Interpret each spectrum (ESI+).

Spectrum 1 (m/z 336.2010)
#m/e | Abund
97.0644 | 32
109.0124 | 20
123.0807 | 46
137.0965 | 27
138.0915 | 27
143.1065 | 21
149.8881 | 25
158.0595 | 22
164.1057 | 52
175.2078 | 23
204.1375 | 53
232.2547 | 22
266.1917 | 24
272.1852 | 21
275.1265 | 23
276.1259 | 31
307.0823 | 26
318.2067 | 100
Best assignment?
Ion formula probably C15H30NO7+. This ion alone may not settle the call. (p = 0.62). Eluted at 16.8 min.
Peaks: m/z 97.0644 C6H9O+; m/z 109.0124 C2H5O5+; m/z 123.0807 C8H11O+; m/z 137.0965 C9H13O+; m/z 138.0915 C8H12NO+; m/z 143.1065 C8H15O2+; m/z 158.0595 C10H8NO+; m/z 164.1057 C10H14NO+; m/z 204.1375 C13H18NO+; m/z 272.1852 C14H26NO4+

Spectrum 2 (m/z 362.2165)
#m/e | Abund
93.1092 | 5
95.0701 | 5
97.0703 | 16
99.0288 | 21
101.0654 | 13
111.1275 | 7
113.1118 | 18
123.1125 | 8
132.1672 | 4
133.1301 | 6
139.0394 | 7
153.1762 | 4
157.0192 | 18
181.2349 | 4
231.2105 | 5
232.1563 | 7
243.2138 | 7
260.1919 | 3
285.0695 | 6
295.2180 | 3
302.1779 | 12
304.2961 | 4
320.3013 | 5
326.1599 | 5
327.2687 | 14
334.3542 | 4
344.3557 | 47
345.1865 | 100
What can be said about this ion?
Composition C17H32NO7+; not identified further. This scan alone may not settle the call. Eluted at 16.9 min.

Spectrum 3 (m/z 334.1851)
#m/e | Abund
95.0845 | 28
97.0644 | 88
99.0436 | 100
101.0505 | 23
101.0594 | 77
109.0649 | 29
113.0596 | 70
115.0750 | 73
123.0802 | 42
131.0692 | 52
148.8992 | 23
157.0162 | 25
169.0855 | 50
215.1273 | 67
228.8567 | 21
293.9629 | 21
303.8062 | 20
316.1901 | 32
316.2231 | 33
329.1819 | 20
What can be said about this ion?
Ion formula probably C15H28NO7+. The call may need more than this one scan. (p = 0.82). Eluted at 16.9 min.
Peaks: m/z 95.0845 C7H11+; m/z 97.0644 C6H9O+; m/z 99.0436 C5H7O2+; m/z 101.0594 C5H9O2+; m/z 109.0649 C7H9O+; m/z 113.0596 C6H9O2+; m/z 115.0750 C6H11O2+; m/z 123.0802 C8H11O+; m/z 131.0692 C6H11O3+; m/z 169.0855 C9H13O3+; m/z 215.1273 C11H19O4+

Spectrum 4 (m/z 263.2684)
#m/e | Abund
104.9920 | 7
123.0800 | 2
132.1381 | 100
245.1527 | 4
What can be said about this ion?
Ion formula probably C14H35N2O2+. (p = 0.74). Eluted at 16.9 min.
Peaks: m/z 132.1381 C7H18NO+

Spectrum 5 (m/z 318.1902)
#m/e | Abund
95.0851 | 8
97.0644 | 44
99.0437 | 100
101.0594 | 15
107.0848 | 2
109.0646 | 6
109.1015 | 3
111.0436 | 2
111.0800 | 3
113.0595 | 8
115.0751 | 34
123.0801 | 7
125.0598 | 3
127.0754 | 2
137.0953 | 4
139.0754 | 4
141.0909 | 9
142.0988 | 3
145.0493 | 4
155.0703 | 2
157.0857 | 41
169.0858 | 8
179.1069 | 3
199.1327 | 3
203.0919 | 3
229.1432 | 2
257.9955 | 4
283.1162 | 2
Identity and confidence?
Likely formula C15H24O6 ([M+NH4]+, ion C15H28NO6+). (p = 0.87). Eluted at 16.9 min.
Chance of each structure for C15H24O6 [M+NH4]+: CC=COC1C(C2COC(C)(C)O2)OC2OC(C)(C)OC21: 0.11; not listed: 0.89
Peaks: m/z 95.0851 C7H11+; m/z 97.0644 C6H9O+; m/z 99.0437 C5H7O2+; m/z 101.0594 C5H9O2+; m/z 109.0646 C7H9O+; m/z 113.0595 C6H9O2+; m/z 115.0751 C6H11O2+; m/z 123.0801 C8H11O+; m/z 141.0909 C8H13O2+; m/z 157.0857 C8H13O3+; m/z 169.0858 C9H13O3+

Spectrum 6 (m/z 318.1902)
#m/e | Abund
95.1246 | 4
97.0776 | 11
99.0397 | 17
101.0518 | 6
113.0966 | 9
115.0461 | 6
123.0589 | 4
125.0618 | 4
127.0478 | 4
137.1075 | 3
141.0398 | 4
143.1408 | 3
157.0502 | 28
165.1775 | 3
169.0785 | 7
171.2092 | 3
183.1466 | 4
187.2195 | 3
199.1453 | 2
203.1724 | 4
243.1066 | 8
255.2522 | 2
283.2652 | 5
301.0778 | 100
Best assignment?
Composition C15H28NO6+; not identified further. This scan alone may not settle the call. Much of the strong signal is not assigned to this ion. Eluted at 16.9 min.

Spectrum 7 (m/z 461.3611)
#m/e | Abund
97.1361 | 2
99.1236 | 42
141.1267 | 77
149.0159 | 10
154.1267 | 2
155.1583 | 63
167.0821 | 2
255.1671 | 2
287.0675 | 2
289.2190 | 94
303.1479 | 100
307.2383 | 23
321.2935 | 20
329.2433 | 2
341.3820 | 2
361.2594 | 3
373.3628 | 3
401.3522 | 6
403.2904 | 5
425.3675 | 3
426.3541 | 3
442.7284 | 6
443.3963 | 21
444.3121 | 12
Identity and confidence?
Composition C29H49O4+; not identified further. This scan alone may not settle the call. Much of the strong signal is not assigned to this ion. Eluted at 17.0 min.

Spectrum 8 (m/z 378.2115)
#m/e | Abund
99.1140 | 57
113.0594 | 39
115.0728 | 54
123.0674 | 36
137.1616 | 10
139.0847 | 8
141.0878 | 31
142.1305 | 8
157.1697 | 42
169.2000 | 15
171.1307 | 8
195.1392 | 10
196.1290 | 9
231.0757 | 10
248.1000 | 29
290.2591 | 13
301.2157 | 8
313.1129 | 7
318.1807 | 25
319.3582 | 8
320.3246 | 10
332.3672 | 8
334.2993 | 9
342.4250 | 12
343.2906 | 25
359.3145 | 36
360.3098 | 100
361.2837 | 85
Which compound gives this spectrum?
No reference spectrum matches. No formula scored well. Low-mass fragments fit 157.1697 C9H21N2+, 113.0594 C6H9O2+. Eluted at 17.0 min.

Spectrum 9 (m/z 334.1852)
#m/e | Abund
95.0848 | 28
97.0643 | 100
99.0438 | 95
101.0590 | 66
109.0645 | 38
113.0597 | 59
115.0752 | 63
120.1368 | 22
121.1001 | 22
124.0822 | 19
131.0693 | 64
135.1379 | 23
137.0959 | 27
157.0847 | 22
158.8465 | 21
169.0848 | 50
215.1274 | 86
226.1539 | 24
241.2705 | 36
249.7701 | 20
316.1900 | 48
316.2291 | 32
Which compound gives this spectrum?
Ion formula probably C15H28NO7+. The call may need more than this one scan. (p = 0.82). Eluted at 17.0 min.
Peaks: m/z 95.0848 C7H11+; m/z 97.0643 C6H9O+; m/z 99.0438 C5H7O2+; m/z 101.0590 C5H9O2+; m/z 109.0645 C7H9O+; m/z 113.0597 C6H9O2+; m/z 115.0752 C6H11O2+; m/z 121.1001 C9H13+; m/z 131.0693 C6H11O3+; m/z 137.0959 C9H13O+; m/z 157.0847 C8H13O3+; m/z 169.0848 C9H13O3+; m/z 215.1274 C11H19O4+

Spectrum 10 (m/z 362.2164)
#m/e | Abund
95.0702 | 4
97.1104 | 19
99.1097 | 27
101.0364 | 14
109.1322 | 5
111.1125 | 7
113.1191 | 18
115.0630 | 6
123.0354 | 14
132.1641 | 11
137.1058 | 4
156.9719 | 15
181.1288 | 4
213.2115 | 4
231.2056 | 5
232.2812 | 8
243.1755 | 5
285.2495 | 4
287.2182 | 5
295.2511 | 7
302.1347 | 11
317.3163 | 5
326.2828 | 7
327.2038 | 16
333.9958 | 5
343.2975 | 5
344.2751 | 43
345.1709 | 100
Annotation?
Composition C17H32NO7+; not identified further. This scan alone may not settle the call. Eluted at 17.0 min.

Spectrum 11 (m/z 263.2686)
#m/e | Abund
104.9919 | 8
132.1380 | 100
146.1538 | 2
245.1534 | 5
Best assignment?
Ion formula probably C14H35N2O2+. (p = 0.74). Eluted at 17.0 min.
Peaks: m/z 132.1380 C7H18NO+

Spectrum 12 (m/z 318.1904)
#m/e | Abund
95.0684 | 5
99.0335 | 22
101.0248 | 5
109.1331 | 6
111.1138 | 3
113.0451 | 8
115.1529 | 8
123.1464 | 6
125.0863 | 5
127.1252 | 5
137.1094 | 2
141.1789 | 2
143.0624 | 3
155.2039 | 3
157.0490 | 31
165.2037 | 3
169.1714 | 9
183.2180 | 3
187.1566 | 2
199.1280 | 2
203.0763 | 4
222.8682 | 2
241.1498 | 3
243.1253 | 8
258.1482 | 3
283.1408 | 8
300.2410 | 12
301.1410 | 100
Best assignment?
Composition C15H28NO6+; not identified further. This scan alone may not settle the call. Much of the strong signal is not assigned to this ion. Eluted at 17.1 min.

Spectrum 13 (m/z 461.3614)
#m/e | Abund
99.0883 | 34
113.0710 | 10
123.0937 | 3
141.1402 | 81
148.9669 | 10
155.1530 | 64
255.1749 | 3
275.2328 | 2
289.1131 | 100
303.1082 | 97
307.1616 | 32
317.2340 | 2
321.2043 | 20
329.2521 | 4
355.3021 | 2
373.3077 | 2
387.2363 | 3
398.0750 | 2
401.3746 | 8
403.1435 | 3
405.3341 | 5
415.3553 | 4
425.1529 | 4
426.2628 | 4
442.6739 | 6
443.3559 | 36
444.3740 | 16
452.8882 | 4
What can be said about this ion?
Composition C29H49O4+; not identified further. This scan alone may not settle the call. Much of the strong signal is not assigned to this ion. Eluted at 17.1 min.

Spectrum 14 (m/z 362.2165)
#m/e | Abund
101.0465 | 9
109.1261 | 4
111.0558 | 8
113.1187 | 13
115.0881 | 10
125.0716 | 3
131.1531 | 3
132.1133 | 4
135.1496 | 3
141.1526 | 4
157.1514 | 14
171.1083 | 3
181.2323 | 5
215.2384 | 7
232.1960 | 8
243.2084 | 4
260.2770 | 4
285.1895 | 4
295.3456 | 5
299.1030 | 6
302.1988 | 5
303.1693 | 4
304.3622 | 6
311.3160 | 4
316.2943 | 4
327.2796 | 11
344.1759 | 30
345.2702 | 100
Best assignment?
Composition C17H32NO7+; not identified further. This scan alone may not settle the call. Eluted at 17.2 min.

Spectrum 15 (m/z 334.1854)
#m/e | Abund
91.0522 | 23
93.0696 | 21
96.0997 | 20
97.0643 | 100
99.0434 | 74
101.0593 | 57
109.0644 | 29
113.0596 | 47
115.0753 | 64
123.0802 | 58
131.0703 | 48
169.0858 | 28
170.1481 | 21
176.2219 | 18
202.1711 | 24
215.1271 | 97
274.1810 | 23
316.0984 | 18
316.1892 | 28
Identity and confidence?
Ion formula probably C15H28NO7+. The call may need more than this one scan. (p = 0.81). Eluted at 17.2 min.
Peaks: m/z 93.0696 C7H9+; m/z 97.0643 C6H9O+; m/z 99.0434 C5H7O2+; m/z 101.0593 C5H9O2+; m/z 109.0644 C7H9O+; m/z 113.0596 C6H9O2+; m/z 115.0753 C6H11O2+; m/z 123.0802 C8H11O+; m/z 131.0703 C6H11O3+; m/z 169.0858 C9H13O3+; m/z 215.1271 C11H19O4+

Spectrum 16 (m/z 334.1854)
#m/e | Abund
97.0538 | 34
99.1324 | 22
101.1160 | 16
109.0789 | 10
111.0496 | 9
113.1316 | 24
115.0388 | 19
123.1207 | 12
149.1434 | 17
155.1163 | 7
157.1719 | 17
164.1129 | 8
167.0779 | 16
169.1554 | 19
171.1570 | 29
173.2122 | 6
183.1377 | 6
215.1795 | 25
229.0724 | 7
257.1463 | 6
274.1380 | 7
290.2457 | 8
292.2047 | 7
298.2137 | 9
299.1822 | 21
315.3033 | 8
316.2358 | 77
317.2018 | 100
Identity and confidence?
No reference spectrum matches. No formula scored well. Low-mass fragments fit 115.0388 C5H7O3+, 113.1316 C8H17+. Eluted at 17.2 min.

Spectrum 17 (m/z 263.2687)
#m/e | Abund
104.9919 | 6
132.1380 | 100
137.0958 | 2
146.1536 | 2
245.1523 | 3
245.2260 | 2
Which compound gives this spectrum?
Ion formula probably C14H35N2O2+. (p = 0.74). Eluted at 17.2 min.
Peaks: m/z 132.1380 C7H18NO+

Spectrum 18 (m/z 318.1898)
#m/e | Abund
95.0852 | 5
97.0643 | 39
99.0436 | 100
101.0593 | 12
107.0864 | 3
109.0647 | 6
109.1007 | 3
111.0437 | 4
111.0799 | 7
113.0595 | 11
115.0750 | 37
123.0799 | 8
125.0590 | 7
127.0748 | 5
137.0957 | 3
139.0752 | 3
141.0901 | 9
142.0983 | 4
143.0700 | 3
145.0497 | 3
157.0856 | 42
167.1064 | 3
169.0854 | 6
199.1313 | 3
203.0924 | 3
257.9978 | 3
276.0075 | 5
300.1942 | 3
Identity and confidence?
Likely formula C15H24O6 ([M+NH4]+, ion C15H28NO6+). (p = 0.87). Eluted at 17.2 min.
Chance of each structure for C15H24O6 [M+NH4]+: CC=COC1C(C2COC(C)(C)O2)OC2OC(C)(C)OC21: 0.11; not listed: 0.89
Peaks: m/z 95.0852 C7H11+; m/z 97.0643 C6H9O+; m/z 99.0436 C5H7O2+; m/z 101.0593 C5H9O2+; m/z 109.0647 C7H9O+; m/z 111.0799 C7H11O+; m/z 113.0595 C6H9O2+; m/z 115.0750 C6H11O2+; m/z 123.0799 C8H11O+; m/z 125.0590 C7H9O2+; m/z 127.0748 C7H11O2+; m/z 141.0901 C8H13O2+; m/z 157.0856 C8H13O3+; m/z 169.0854 C9H13O3+

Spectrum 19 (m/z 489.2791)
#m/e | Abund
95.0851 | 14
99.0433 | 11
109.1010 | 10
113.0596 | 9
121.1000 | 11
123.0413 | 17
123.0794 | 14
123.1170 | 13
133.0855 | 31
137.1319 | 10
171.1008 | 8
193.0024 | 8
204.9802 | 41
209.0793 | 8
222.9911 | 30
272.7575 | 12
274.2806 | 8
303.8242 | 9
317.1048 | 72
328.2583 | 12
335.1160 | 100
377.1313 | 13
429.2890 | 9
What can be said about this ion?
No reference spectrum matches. No formula scored well. Low-mass fragments fit 137.1319 C10H17+, 133.0855 C6H13O3+, 123.1170 C9H15+, 113.0596 C6H9O2+, 109.1010 C8H13+, 95.0851 C7H11+. Commonly read as 133.0855 (polyethylene glycol unit), though other structures fit. Eluted at 17.3 min.

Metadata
Instrument: LTQ Velos ETD
Method: LC-MS/MS lipidomics positive mode
Run type: blank
Title: Undiagnosed Disease Network Study Results, Plasma lipidomics and metabolomics
Keywords: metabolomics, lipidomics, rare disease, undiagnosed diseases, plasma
